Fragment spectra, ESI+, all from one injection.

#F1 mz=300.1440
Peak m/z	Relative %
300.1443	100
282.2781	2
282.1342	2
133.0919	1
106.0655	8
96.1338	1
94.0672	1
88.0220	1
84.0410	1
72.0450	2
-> Precursor loses H2O to 282.1342. Ranked ion formulas (unconfirmed): C14H22NO6+ (46% of fragment height). If right, neutral C14H21NO6, [M+H]+. If C14H22NO6+: fragment formulas: 282.1342 C14H20NO5+, 106.0655 C7H8N+, 72.0450 C3H6NO+. Elutes at 727 s.

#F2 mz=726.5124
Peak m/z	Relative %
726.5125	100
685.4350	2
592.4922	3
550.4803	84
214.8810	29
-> Ion C38H73NNaO10+, likely [M+Na]+ of C38H73NO10; structure open. Class: Sphingolipids. Elutes at 728 s.
Assigned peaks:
  726.5125: precursor
  550.4803: C32H65NNaO4+
Structure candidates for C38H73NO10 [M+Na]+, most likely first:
  Alpha-Galactouronosylceramide II, CCCCCCCCCCCCCCCC(O)C(COC1OC(C(=O)O)C(O)C(O)C1O)NC(=O)C(O)CCCCCCCCCCCC: 0.37
  CCCCCCCCCCCCCCC(O)C(O)C(COC1OC(C(=O)O)C(O)C(O)C1O)NC(=O)CCCCCCCCCCCCC (in silico): 0.07
  something else: 0.56

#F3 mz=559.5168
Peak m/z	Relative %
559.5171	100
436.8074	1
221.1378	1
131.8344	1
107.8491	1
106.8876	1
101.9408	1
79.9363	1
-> Composition C34H68N2NaO2+; not identified further. Another ion of the same compound would help confirm this. Elutes at 735 s.

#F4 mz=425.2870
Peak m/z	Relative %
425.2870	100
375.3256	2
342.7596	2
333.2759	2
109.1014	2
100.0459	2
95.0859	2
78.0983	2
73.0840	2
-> Tentatively Span 40, CCCCCCCCCCCCCCCC(=O)OCC(O)C1OCC(O)C1O or a related isomer (C22H42O6, [M+Na]+). Elutes at 736 s.

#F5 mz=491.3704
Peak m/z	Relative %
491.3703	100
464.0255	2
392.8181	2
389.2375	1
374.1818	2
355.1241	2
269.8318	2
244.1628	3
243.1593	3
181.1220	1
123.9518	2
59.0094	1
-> Tentative composition C28H52NaO5+. Another ion of the same compound would help confirm this. Elutes at 739 s.

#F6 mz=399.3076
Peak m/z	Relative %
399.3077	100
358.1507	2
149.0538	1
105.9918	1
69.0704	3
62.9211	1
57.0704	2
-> Tentative composition C21H44NaO5+. Another ion of the same compound would help confirm this. Elutes at 742 s.

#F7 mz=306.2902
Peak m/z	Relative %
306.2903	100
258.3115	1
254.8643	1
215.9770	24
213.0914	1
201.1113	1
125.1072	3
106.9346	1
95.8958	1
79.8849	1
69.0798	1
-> Tentative composition C19H36N3+. This scan alone may not settle the call. Elutes at 742 s.

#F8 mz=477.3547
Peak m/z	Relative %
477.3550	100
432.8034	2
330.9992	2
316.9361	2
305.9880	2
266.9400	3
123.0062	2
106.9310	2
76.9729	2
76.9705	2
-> Tentative composition C27H50NaO5+. Another ion of the same compound would help confirm this. Elutes at 749 s.

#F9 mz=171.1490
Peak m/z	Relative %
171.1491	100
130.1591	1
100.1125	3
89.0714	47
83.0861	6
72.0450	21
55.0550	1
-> Ion C9H19N2O+, likely [M+H]+ of C9H18N2O; structure open. Elutes at 758 s.
Assigned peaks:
  171.1491: precursor
  100.1125: C6H14N+ (C3H5NO lost)
  89.0714: C3H9N2O+ (C6H10 lost)
  83.0861: C6H11+ (C3H8N2O lost)
  72.0450: C3H6NO+ (C6H13N lost)
Structure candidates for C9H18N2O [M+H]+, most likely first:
  3-Cyclohexyl-1,1-dimethylurea, CN(C)C(=O)NC1CCCCC1: 0.28
  something else: 0.72

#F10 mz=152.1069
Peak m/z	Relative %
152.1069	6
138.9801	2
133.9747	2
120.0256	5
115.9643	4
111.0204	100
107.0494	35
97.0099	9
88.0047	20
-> Tentative composition C9H14NO+. Some main peaks are unassigned, so the spectrum may be mixed. Elutes at 758 s.

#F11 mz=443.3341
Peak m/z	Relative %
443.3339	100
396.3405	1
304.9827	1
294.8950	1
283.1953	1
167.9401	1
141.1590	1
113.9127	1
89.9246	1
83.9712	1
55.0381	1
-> Tentative composition C23H48NaO6+. Another ion of the same compound would help confirm this. Elutes at 759 s.

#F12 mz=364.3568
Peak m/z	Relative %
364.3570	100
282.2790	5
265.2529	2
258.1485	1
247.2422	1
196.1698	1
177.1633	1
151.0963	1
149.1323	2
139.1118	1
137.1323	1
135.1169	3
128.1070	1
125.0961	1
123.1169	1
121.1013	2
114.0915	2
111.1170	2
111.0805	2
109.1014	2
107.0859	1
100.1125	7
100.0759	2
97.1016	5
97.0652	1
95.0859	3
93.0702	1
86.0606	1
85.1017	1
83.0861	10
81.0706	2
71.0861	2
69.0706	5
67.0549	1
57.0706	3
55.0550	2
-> Ion C24H46NO+, likely [M+H]+ of C24H45NO; structure open. Elutes at 760 s.
Assigned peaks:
  364.3570: precursor
  282.2790: C18H36NO+ (C6H10 lost)
  265.2529: C18H33O+ (C6H13N lost)
  247.2422: C18H31+
  196.1698: C12H22NO+
  177.1633: C13H21+
  149.1323: C11H17+
  139.1118: C9H15O+
  137.1323: C10H17+
  135.1169: C10H15+
  128.1070: C7H14NO+
  125.0961: C8H13O+
  123.1169: C9H15+
  121.1013: C9H13+
  114.0915: C6H12NO+
  111.1170: C8H15+
  111.0805: C7H11O+
  109.1014: C8H13+
  107.0859: C8H11+
  100.1125: C6H14N+
  100.0759: C5H10NO+
  97.1016: C7H13+
  97.0652: C6H9O+
  95.0859: C7H11+
  93.0702: C7H9+
  86.0606: C4H8NO+
  85.1017: C6H13+
  83.0861: C6H11+
  81.0706: C6H9+
  71.0861: C5H11+
  69.0706: C5H9+
  67.0549: C5H7+
  57.0706: C4H9+
  55.0550: C4H7+

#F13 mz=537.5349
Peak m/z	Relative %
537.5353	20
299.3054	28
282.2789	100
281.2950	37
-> [M+H]+ of C34H68N2O2; probably N-[2-(hexadecanoylamino)ethyl]hexadecanamide, CCCCCCCCCCCCCCCC(=O)NCCNC(=O)CCCCCCCCCCCCCCC or a near isomer. Class: Fatty Acyls. Elutes at 760 s.
Assigned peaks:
  537.5353: precursor
  299.3054: C18H39N2O+
  282.2789: C18H36NO+
  281.2950: C18H37N2+
Structure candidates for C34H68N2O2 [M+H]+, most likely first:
  N-[2-(hexadecanoylamino)ethyl]hexadecanamide, CCCCCCCCCCCCCCCC(=O)NCCNC(=O)CCCCCCCCCCCCCCC: 0.73
  2-hexyl-N-[2-(2-hexyldecanoylamino)ethyl]decanamide, CCCCCCCCC(CCCCCC)C(=O)NCCNC(=O)C(CCCCCC)CCCCCCCC: 0.04
  something else: 0.23

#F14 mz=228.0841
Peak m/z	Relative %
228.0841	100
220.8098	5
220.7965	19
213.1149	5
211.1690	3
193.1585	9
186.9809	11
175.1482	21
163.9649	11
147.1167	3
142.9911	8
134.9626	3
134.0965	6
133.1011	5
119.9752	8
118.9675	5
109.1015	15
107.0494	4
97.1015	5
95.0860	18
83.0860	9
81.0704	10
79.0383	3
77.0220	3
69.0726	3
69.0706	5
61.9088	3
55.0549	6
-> Not annotated. Elutes at 761 s.

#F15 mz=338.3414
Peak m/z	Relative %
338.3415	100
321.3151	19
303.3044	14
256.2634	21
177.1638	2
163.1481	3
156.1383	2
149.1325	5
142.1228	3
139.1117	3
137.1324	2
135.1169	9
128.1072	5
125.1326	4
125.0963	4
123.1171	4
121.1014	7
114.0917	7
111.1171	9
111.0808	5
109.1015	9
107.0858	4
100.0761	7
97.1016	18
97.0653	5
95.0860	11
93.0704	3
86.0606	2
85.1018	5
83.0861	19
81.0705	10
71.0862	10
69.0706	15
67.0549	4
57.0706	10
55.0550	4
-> Tentatively the lipid FA 22:1 amide (C22H43NO, [M+H]+). Elutes at 766 s.
Assigned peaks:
  338.3415: precursor
  321.3151: C22H41O+ (NH3 lost)
  303.3044: C22H39+ (H2O + NH3 lost)
  256.2634: C16H34NO+ (C6H10 lost)
  177.1638: C13H21+
  163.1481: C12H19+
  156.1383: C9H18NO+
  149.1325: C11H17+
  142.1228: C8H16NO+
  139.1117: C9H15O+
  137.1324: C10H17+
  135.1169: C10H15+
  128.1072: C7H14NO+
  125.1326: C9H17+
  125.0963: C8H13O+
  123.1171: C9H15+
  121.1014: C9H13+
  114.0917: C6H12NO+
  111.1171: C8H15+
  111.0808: C7H11O+
  109.1015: C8H13+
  107.0858: C8H11+
  100.0761: C5H10NO+
  97.1016: C7H13+
  97.0653: C6H9O+
  95.0860: C7H11+
  93.0704: C7H9+
  86.0606: C4H8NO+
  85.1018: C6H13+
  83.0861: C6H11+
  81.0705: C6H9+
  71.0862: C5H11+
  69.0706: C5H9+
  67.0549: C5H7+
  57.0706: C4H9+
  55.0550: C4H7+

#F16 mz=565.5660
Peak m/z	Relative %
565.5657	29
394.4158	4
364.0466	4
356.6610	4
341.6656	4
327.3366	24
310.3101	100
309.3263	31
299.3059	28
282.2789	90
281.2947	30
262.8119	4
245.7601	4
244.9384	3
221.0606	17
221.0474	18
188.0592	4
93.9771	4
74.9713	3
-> [M+H]+ of C36H72N2O2; probably N-[2-(hexadecanoylamino)ethyl]octadecanamide, CCCCCCCCCCCCCCCCCC(=O)NCCNC(=O)CCCCCCCCCCCCCCC or a near isomer. Elutes at 773 s.
Assigned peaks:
  565.5657: precursor
  327.3366: C20H43N2O+
  310.3101: C20H40NO+
  309.3263: C20H41N2+
  299.3059: C18H39N2O+
  282.2789: C18H36NO+
  281.2947: C18H37N2+
Structure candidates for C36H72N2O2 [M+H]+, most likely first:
  N-[2-(hexadecanoylamino)ethyl]octadecanamide, CCCCCCCCCCCCCCCCCC(=O)NCCNC(=O)CCCCCCCCCCCCCCC: 0.72
  something else: 0.28

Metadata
Source given for the study: environmental samples
Method: laboratory 8
Material: algae extract 5% in marine DOM
Extract: PPL solid-phase extraction
Project: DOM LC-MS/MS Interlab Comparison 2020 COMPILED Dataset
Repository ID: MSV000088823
